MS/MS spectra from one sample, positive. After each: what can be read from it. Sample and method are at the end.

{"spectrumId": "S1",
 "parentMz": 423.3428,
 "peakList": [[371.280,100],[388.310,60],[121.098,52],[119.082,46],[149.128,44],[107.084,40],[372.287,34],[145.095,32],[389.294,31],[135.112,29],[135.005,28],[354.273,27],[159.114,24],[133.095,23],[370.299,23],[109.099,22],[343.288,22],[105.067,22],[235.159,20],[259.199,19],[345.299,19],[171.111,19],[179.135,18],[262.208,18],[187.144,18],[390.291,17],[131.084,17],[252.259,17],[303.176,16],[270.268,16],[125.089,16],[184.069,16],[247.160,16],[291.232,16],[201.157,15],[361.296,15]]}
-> Small ions: 135.112 C5H15N2O2+. No confident formula. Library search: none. Observed at 516 s.

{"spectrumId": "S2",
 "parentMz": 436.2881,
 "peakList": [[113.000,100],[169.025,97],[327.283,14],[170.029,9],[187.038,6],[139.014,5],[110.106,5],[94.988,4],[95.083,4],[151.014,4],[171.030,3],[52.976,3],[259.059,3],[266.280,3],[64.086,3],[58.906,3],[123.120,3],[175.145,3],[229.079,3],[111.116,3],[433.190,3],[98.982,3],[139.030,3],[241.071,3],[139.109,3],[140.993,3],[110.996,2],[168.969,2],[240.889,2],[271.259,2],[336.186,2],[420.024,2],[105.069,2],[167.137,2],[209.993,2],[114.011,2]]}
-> Likely formula C22H43O6P ([M+H]+, ion C22H44O6P+). What was isolated is the M+1 isotope of that ion. Observed at 614 s.

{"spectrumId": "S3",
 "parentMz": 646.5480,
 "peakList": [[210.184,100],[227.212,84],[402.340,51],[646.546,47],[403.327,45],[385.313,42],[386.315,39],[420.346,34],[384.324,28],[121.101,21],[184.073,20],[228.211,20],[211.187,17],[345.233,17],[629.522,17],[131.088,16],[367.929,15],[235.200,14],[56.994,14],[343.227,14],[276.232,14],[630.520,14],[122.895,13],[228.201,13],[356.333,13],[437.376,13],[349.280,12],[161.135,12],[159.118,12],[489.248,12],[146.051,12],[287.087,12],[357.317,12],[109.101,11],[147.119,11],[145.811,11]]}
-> Losses from the precursor: NH3 to 629.522. Small ions: 121.101 C9H13+, 109.101 C8H13+. No confident formula. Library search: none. Observed at 587 s.

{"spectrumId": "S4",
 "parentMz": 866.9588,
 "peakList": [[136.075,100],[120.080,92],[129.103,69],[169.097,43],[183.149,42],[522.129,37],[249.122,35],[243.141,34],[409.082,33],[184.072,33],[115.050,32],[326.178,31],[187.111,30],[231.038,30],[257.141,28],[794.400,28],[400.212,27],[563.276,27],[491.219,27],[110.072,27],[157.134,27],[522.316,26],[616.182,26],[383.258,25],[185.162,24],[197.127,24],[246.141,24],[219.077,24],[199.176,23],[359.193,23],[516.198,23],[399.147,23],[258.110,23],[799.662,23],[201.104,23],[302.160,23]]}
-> Small ions: 157.134 C8H17N2O+, 120.080 C8H10N+. Commonly read as 120.080 (phenylalanine immonium), though other structures fit. No confident formula. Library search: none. Observed at 449 s.

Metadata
Organism: Homo sapiens
Instrument: maXis
Preparation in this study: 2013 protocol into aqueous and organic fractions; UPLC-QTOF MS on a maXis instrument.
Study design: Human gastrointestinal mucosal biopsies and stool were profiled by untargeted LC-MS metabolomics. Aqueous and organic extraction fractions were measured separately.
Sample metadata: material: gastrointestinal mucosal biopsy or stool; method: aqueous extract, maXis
Dataset: Human dataset
Tags: Human, Gastrointestinal tract
